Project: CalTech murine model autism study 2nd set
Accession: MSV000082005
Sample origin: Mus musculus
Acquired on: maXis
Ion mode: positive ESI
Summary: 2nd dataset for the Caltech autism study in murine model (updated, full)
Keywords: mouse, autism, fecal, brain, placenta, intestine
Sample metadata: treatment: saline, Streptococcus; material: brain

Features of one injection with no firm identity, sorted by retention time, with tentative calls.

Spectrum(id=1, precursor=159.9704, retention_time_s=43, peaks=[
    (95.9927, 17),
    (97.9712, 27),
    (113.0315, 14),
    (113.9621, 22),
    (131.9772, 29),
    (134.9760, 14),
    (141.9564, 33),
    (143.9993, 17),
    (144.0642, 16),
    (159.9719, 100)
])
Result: Best ion formula, uncertain: C4H2NO4S+. A better scan would help confirm this.

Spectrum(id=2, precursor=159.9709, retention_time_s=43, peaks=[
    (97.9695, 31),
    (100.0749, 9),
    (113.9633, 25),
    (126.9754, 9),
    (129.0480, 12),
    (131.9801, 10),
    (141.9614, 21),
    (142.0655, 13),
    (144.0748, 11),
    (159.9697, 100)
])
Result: Best ion formula, uncertain: C4H2NO4S+. A better scan would help confirm this.

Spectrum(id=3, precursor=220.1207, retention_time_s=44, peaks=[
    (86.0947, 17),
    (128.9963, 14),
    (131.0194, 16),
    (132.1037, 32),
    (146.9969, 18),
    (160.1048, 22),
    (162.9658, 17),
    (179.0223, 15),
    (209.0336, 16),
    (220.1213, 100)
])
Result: Best ion formula, uncertain: C9H18NO5+. A better scan would help confirm this.

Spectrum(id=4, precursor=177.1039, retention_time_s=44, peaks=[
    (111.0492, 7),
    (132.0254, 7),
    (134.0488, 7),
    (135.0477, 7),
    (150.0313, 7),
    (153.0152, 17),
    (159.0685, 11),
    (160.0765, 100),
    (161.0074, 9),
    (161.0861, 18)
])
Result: Likely formula C10H12N2O ([M+H]+, ion C10H13N2O+). Estimated probability 0.70.

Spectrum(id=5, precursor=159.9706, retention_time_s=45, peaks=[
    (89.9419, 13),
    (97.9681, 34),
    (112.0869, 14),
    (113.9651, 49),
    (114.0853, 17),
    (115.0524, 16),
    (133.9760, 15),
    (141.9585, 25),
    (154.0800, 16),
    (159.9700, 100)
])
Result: Best ion formula, uncertain: C4H2NO4S+. A better scan would help confirm this.

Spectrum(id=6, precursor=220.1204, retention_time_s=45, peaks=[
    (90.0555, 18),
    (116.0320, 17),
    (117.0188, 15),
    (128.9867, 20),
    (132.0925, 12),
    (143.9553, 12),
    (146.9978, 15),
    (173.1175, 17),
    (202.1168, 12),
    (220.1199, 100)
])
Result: Best ion formula, uncertain: C9H18NO5+. A better scan would help confirm this.

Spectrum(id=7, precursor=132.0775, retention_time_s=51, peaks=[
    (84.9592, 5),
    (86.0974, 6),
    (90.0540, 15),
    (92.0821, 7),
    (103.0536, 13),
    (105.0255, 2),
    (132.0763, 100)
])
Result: Likely Creatine, CN(CC(=O)O)C(=N)N (C4H9N3O2, [M+H]+).

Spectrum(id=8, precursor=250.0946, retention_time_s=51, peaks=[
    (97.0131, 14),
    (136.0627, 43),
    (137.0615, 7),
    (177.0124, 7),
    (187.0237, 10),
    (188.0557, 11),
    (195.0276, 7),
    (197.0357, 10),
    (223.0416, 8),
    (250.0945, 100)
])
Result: Best ion formula, uncertain: C10H12N5O3+. A better scan would help confirm this.

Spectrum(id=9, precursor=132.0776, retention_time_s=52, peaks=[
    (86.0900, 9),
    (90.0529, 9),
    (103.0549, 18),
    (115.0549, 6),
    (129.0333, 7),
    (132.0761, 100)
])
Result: Best ion formula, uncertain: C4H10N3O2+.

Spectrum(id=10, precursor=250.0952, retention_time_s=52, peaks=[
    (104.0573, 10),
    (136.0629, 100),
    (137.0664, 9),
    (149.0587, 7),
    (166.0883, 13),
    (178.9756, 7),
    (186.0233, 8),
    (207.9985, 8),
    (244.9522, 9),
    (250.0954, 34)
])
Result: Best ion formula, uncertain: C10H12N5O3+. A better scan would help confirm this. Estimated probability 0.73.

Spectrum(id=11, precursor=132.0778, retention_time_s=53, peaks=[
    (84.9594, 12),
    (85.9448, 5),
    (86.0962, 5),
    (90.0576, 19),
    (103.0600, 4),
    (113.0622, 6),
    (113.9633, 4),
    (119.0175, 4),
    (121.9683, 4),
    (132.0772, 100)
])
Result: The ion is C4H10N3O2+. A better scan would help confirm this.

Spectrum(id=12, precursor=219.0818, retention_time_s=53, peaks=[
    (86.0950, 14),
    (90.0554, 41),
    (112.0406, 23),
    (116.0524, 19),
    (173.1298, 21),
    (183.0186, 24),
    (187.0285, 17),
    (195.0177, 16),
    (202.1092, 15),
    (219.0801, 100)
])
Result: Best ion formula, uncertain: C8H15N2O3S+. A better scan would help confirm this.

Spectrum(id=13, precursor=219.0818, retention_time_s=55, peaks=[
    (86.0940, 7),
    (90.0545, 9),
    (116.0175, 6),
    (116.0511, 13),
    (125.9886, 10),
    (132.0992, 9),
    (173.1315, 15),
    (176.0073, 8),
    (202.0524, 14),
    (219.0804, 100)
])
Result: The ion is C8H15N2O3S+. A better scan would help confirm this.

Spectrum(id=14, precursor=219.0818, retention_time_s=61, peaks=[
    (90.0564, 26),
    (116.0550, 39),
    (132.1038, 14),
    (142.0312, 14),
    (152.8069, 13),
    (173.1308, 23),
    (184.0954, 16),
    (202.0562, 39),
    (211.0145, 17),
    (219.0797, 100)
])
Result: Best ion formula, uncertain: C8H15N2O3S+. A better scan would help confirm this.

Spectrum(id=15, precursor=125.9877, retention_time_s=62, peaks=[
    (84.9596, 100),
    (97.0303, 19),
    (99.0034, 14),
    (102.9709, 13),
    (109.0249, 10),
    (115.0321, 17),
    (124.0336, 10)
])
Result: Reads as iron adduct ion (FeC3H6N2+). A better scan would help confirm this. Estimated probability 0.91.
